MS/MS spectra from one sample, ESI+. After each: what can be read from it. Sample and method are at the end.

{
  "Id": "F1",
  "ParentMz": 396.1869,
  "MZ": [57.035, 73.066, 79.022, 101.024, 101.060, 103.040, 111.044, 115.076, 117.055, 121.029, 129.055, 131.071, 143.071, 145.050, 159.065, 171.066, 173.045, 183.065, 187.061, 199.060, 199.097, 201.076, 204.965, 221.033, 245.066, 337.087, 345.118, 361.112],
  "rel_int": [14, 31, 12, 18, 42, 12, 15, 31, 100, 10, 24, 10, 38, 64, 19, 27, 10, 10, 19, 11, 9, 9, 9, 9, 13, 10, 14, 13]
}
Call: Fragments with one fitting formula: 129.055 C6H9O3+, 117.055 C5H9O3+, 115.076 C6H11O2+, 103.040 C4H7O3+, 101.060 C5H9O2+, 101.024 C4H5O3+, 73.066 C4H9O+. No formula scored well. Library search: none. tR 203 s.

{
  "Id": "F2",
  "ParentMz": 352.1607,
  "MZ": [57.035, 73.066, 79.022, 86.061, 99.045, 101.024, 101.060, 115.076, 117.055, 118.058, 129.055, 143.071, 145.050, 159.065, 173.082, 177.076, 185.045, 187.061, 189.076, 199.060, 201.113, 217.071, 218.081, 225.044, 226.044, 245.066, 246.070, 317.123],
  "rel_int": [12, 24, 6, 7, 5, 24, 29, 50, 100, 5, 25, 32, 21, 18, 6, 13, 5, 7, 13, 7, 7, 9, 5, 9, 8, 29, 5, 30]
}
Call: Candidate ion formulas, none certain: C14H26NO9+ (88% of fragment height). If C14H26NO9+: peaks explained: 317.123 C14H21O8+, 218.081 C12H12NO3+, 217.071 C9H13O6+, 201.113 C10H17O4+, 189.076 C8H13O5+, 187.061 C8H11O5+, 185.045 C8H9O5+, 177.076 C7H13O5+, 173.082 C8H13O4+, 159.065 C7H11O4+, 145.050 C6H9O4+, 129.055 C6H9O3+, 117.055 C5H9O3+, 115.076 C6H11O2+, 101.060 C5H9O2+, 101.024 C4H5O3+, 99.045 C5H7O2+, 73.066 C4H9O+, 57.035 C3H5O+. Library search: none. tR 204 s.

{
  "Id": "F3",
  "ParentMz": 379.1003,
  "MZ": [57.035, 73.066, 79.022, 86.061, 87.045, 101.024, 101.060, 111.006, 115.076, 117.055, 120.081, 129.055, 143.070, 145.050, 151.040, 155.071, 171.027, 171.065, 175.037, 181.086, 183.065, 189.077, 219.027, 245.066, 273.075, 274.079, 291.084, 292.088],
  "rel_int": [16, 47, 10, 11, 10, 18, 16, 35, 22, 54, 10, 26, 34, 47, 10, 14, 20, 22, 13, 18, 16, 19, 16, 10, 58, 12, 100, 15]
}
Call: Fragments with one fitting formula: 120.081 C8H10N+, 117.055 C5H9O3+, 101.060 C5H9O2+, 101.024 C4H5O3+, 87.045 C4H7O2+, 86.061 C4H8NO+, 73.066 C4H9O+, 57.035 C3H5O+. No formula scored well. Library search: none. tR 202 s.

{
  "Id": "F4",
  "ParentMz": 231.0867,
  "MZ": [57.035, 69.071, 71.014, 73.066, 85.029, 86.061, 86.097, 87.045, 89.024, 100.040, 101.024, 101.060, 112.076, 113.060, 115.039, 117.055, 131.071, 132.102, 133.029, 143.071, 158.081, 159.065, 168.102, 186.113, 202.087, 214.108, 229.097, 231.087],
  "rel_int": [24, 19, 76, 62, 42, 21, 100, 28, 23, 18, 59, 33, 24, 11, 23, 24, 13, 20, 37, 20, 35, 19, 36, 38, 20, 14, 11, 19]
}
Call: Losses from the precursor: C6H10O4 to 85.029. Fragments with one fitting formula: 117.055 C5H9O3+, 115.039 C5H7O3+, 113.060 C6H9O2+, 112.076 C6H10NO+, 101.060 C5H9O2+, 101.024 C4H5O3+, 100.040 C4H6NO2+, 89.024 C3H5O3+, 87.045 C4H7O2+, 86.061 C4H8NO+, 85.029 C4H5O2+, 73.066 C4H9O+, 71.014 C3H3O2+, 69.071 C5H9+, 57.035 C3H5O+. No formula scored well. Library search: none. tR 196 s.

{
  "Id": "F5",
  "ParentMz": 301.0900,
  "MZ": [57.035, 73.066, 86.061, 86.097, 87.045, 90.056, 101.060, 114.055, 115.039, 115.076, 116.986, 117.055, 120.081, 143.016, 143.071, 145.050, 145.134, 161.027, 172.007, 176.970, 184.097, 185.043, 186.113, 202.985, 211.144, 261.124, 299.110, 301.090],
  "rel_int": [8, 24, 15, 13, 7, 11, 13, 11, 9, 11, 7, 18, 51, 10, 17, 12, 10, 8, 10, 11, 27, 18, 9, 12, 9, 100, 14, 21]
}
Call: Fragments with one fitting formula: 120.081 C8H10N+, 117.055 C5H9O3+, 115.076 C6H11O2+, 115.039 C5H7O3+, 114.055 C5H8NO2+, 101.060 C5H9O2+, 90.056 C3H8NO2+, 87.045 C4H7O2+, 86.097 C5H12N+, 86.061 C4H8NO+, 73.066 C4H9O+. Possible markers: 120.081 (phenylalanine immonium). No formula scored well. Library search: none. tR 196 s.

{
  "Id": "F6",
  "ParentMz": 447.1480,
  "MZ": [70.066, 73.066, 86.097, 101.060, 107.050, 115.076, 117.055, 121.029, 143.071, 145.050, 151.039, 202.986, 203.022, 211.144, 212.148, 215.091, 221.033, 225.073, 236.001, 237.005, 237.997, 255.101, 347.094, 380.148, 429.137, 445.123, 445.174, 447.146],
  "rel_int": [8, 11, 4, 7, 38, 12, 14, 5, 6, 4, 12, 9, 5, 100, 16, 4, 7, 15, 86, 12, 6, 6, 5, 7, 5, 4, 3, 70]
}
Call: Fragments with one fitting formula: 117.055 C5H9O3+, 115.076 C6H11O2+, 107.050 C7H7O+, 101.060 C5H9O2+, 73.066 C4H9O+, 70.066 C4H8N+. No formula scored well. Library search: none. tR 203 s.

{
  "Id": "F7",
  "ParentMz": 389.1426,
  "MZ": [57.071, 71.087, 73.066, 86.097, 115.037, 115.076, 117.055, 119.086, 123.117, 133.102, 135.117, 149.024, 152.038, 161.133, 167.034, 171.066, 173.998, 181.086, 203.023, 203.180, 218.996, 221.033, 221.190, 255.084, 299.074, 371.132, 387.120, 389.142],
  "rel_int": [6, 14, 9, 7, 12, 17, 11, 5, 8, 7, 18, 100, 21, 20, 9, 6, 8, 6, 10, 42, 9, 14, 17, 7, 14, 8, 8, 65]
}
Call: Fragments with one fitting formula: 161.133 C12H17+, 135.117 C10H15+, 133.102 C10H13+, 123.117 C9H15+, 119.086 C9H11+, 117.055 C5H9O3+, 86.097 C5H12N+, 73.066 C4H9O+, 71.087 C5H11+. No formula scored well. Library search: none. tR 204 s.

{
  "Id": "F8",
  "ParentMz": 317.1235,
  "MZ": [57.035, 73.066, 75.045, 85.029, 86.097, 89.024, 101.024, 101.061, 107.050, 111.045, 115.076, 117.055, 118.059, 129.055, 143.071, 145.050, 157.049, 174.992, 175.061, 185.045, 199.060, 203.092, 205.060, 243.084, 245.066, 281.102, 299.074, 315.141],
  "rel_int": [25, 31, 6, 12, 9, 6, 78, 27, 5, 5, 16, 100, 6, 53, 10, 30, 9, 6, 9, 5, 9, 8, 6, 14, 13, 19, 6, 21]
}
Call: Losses from the precursor: 2 H2O to 281.102. Candidate ion formulas, none certain: C14H21O8+ (79% of fragment height). If right, neutral C14H20O8, [M+H]+. If C14H21O8+: peaks explained: 281.102 C14H17O6+, 245.066 C10H13O7+, 203.092 C9H15O5+, 199.060 C9H11O5+, 185.045 C8H9O5+, 175.061 C7H11O5+, 157.049 C7H9O4+, 145.050 C6H9O4+, 129.055 C6H9O3+, 117.055 C5H9O3+, 115.076 C6H11O2+, 111.045 C6H7O2+, 107.050 C7H7O+, 101.061 C5H9O2+, 101.024 C4H5O3+, 89.024 C3H5O3+, 85.029 C4H5O2+, 75.045 C3H7O2+, 73.066 C4H9O+, 57.035 C3H5O+. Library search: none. tR 196 s.

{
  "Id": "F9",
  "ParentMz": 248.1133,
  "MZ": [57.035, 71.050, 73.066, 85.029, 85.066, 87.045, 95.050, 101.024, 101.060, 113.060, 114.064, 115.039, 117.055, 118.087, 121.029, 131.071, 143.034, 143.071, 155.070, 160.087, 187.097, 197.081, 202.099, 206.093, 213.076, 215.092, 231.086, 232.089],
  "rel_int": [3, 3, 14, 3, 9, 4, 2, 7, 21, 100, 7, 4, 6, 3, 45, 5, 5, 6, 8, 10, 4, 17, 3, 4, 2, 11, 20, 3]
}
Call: Fragments with one fitting formula: 160.087 C9H10N3+, 117.055 C5H9O3+, 113.060 C6H9O2+, 101.060 C5H9O2+, 101.024 C4H5O3+, 85.066 C5H9O+, 73.066 C4H9O+. Candidate ion formulas, none certain: C11H14N5O2+ (56% of fragment height). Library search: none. tR 200 s.

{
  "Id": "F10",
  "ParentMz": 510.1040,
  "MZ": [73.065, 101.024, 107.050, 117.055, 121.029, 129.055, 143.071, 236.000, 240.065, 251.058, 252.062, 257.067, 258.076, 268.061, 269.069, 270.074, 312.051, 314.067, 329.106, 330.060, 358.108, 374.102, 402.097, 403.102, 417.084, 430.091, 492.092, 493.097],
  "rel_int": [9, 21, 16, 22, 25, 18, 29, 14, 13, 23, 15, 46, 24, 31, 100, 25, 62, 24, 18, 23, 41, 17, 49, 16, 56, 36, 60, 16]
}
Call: Candidate ion formulas, none certain: C25H20NO11+ (100% of fragment height). If C25H20NO11+: assigned ions: 492.092 C25H18NO10+, 417.084 C20H17O10+, 402.097 C23H16NO6+, 374.102 C22H16NO5+, 358.108 C22H16NO4+, 330.060 C16H12NO7+, 314.067 C16H12NO6+, 312.051 C16H10NO6+, 268.061 C15H10NO4+, 258.076 C14H12NO4+, 257.067 C11H13O7+, 240.065 C14H10NO3+, 129.055 C6H9O3+, 121.029 C7H5O2+, 117.055 C5H9O3+, 107.050 C7H7O+, 101.024 C4H5O3+, 73.065 C4H9O+. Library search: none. tR 204 s.

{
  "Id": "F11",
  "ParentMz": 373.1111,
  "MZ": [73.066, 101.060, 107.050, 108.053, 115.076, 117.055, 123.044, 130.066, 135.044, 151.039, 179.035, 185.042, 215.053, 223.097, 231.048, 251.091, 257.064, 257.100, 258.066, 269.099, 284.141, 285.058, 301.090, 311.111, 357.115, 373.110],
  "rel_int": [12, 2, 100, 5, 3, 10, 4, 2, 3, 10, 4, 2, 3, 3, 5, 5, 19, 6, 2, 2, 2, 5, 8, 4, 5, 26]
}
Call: Fragments with one fitting formula: 117.055 C5H9O3+, 107.050 C7H7O+, 73.066 C4H9O+. Candidate ion formulas, none certain: C14H22NaO10+ (93% of fragment height); C20H21O5S+ (93% of fragment height). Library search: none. tR 201 s.

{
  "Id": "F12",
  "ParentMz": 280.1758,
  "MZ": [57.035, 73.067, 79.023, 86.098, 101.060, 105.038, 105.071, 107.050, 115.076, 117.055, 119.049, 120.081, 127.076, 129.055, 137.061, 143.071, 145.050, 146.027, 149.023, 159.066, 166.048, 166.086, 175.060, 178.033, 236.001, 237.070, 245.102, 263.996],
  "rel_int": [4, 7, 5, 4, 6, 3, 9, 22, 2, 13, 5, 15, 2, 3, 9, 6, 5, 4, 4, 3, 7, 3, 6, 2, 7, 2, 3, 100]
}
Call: Best ion formula, uncertain: C12H26NO6+. A better scan would help confirm this. Much of the strong signal is not assigned to this ion. tR 200 s.

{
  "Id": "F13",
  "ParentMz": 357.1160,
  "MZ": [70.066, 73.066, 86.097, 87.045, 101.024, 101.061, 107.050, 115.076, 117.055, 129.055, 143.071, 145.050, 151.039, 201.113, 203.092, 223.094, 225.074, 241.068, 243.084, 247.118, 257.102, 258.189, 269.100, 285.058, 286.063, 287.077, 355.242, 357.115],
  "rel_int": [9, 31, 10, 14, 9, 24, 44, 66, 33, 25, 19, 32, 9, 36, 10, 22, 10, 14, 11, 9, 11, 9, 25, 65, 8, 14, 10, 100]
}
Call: Losses from the precursor: C5H8O4 to 225.074. Fragments with one fitting formula: 129.055 C6H9O3+, 117.055 C5H9O3+, 107.050 C7H7O+, 101.061 C5H9O2+, 101.024 C4H5O3+, 87.045 C4H7O2+, 86.097 C5H12N+, 73.066 C4H9O+, 70.066 C4H8N+. Possible markers: 86.097 (leucine or isoleucine immonium). No formula scored well. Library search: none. tR 198 s.

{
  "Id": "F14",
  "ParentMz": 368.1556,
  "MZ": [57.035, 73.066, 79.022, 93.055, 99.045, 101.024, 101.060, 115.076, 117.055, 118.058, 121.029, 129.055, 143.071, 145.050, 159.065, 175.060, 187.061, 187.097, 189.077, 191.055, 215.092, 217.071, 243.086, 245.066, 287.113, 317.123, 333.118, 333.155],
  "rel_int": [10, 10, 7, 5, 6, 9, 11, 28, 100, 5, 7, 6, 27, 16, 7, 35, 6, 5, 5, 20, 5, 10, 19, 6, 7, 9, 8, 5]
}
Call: Fragments with one fitting formula: 117.055 C5H9O3+, 101.060 C5H9O2+, 101.024 C4H5O3+, 99.045 C5H7O2+, 93.055 C3H9O3+, 73.066 C4H9O+, 57.035 C3H5O+. No formula scored well. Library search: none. tR 202 s.

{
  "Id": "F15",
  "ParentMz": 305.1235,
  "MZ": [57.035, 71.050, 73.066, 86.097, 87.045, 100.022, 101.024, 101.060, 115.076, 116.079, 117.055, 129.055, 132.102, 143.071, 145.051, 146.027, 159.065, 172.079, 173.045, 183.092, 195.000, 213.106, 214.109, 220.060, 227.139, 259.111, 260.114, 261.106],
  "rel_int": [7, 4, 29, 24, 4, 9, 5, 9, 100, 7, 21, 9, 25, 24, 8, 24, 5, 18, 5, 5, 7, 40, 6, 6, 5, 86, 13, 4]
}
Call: Fragments with one fitting formula: 117.055 C5H9O3+, 101.060 C5H9O2+, 101.024 C4H5O3+, 86.097 C5H12N+, 73.066 C4H9O+, 57.035 C3H5O+. Possible markers: 86.097 (leucine or isoleucine immonium). No formula scored well. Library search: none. tR 200 s.

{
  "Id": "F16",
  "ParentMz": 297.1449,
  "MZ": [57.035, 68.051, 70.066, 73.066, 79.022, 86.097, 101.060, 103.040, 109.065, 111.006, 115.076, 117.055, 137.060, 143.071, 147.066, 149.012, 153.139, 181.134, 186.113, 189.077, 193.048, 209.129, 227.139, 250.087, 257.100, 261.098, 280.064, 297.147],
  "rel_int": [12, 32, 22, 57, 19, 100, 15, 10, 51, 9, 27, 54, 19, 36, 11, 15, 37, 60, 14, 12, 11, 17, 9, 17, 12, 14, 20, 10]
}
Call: Fragments with one fitting formula: 153.139 C9H17N2+, 117.055 C5H9O3+, 115.076 C6H11O2+, 109.065 C7H9O+, 103.040 C4H7O3+, 101.060 C5H9O2+, 86.097 C5H12N+, 73.066 C4H9O+, 70.066 C4H8N+, 68.051 C4H6N+. Possible markers: 86.097 (leucine or isoleucine immonium), 70.066 (proline immonium). Candidate ion formulas, none certain: C14H21N2O5+ (81% of fragment height). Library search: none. tR 196 s.

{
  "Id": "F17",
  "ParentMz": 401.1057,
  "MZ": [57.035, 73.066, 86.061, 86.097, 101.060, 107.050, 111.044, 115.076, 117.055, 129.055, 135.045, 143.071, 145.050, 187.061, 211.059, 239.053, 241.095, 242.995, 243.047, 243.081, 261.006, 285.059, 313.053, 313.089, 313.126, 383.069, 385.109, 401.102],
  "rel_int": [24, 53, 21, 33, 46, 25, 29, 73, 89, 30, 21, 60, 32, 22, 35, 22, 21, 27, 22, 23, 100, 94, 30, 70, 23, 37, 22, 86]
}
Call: Losses from the precursor: C6H10O5 to 239.053. Fragments with one fitting formula: 129.055 C6H9O3+, 117.055 C5H9O3+, 115.076 C6H11O2+, 107.050 C7H7O+, 101.060 C5H9O2+, 86.097 C5H12N+, 86.061 C4H8NO+, 73.066 C4H9O+, 57.035 C3H5O+. Possible markers: 86.097 (leucine or isoleucine immonium). No formula scored well. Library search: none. tR 199 s.

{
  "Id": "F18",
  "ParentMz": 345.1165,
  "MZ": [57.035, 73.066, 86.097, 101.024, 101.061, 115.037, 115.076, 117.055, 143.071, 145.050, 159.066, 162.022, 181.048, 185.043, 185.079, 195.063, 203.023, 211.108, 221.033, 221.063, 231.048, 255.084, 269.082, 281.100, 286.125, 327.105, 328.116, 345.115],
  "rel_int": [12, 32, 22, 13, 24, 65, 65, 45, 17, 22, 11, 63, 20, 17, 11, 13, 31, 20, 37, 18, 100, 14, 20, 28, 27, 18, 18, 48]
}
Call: Fragments with one fitting formula: 117.055 C5H9O3+, 101.061 C5H9O2+, 101.024 C4H5O3+, 86.097 C5H12N+, 73.066 C4H9O+, 57.035 C3H5O+. Possible markers: 86.097 (leucine or isoleucine immonium). No formula scored well. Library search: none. tR 202 s.

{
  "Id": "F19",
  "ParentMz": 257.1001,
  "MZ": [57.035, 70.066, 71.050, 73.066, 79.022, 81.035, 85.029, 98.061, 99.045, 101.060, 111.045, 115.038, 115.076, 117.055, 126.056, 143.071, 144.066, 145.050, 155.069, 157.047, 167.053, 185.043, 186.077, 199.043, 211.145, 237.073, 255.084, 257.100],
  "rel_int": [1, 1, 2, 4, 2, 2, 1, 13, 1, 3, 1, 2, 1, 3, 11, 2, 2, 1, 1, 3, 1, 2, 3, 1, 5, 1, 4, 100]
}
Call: Fragments with one fitting formula: 126.056 C6H8NO2+, 117.055 C5H9O3+, 115.076 C6H11O2+, 101.060 C5H9O2+, 99.045 C5H7O2+, 98.061 C5H8NO+, 85.029 C4H5O2+, 81.035 C5H5O+, 73.066 C4H9O+, 71.050 C4H7O+, 70.066 C4H8N+, 57.035 C3H5O+. No formula scored well. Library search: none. tR 196 s.

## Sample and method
Source: Fusarium fujikuroi
Acquired on: Q Exactive
Study design: Fusarium fujikuroi was grown in high- or low-nitrogen ICI medium, with or without conditioned medium from Ralstonia solanacearum GMI1000 or its ralsolamycin-deficient ΔrmyA mutant. The study asks how the bacterial lipopeptide ralsolamycin changes fungal secondary metabolite production.
Material: culture extract
Treatment: unconditioned medium control
Medium: high-nitrogen ICI medium (60 mM NH4NO3)
Project: Fusarium
